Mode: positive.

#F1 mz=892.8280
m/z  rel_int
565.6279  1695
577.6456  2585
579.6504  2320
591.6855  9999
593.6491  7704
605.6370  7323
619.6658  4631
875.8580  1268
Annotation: Best ion formula, uncertain: C56H110NO6+. This scan alone may not settle the call. Retention 72.2 min.

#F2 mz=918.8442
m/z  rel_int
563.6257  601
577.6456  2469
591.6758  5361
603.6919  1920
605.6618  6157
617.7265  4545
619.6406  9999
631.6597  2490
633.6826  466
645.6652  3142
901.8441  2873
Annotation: Best ion formula, uncertain: C58H112NO6+. Estimated probability 0.88. Retention 72.2 min.
Fragment ions: m/z 605.6618 C42H85O+ | m/z 619.6406 C42H83O2+ | m/z 901.8441 C58H111NO5+•

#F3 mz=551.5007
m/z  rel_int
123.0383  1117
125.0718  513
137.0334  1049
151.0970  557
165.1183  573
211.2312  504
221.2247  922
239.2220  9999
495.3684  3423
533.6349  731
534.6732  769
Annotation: Composition C35H67O4+; not identified further. This scan alone may not settle the call. Retention 72.2 min.

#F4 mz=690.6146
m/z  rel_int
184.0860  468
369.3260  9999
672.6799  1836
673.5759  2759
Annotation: Best ion formula, uncertain: C47H80NO2+. This scan alone may not settle the call. Much of the strong signal is not assigned to this ion. Retention 72.2 min.

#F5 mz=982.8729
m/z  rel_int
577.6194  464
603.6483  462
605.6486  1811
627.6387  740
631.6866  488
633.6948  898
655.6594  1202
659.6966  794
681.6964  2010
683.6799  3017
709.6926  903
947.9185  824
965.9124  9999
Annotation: Best ion formula, uncertain: C63H116NO6+. This scan alone may not settle the call. Much of the strong signal is not assigned to this ion. Retention 72.3 min.

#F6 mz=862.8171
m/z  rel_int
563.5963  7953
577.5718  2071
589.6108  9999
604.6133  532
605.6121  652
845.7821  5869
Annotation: Best ion formula, uncertain: C55H108NO5+. This scan alone may not settle the call. Retention 72.3 min.

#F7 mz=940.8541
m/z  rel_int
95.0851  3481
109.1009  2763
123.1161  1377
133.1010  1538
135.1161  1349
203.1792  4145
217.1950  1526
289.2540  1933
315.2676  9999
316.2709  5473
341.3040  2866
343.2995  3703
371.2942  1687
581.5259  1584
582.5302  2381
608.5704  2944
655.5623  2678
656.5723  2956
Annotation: By mass alone: 135.1161 C10H15+, 133.1010 C10H13+, 123.1161 C9H15+, 109.1009 C8H13+, 95.0851 C7H11+. Retention 72.3 min.

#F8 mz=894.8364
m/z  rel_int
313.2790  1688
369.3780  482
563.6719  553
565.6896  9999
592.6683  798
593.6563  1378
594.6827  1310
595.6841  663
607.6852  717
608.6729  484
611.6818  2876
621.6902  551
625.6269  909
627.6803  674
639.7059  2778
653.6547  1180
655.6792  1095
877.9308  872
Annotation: Best ion formula, uncertain: C56H110NO6+. What was isolated is the M+2 isotope of that ion. Retention 72.3 min.

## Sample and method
Organism: Homo sapiens
Mass spectrometer: LTQ Orbitrap Velos
Sample: method: lipidomics, positive mode; treatment: MERS-CoV delta4b mutant infection; time: 3 hours; material: Calu-3 2B4 cells
Dataset: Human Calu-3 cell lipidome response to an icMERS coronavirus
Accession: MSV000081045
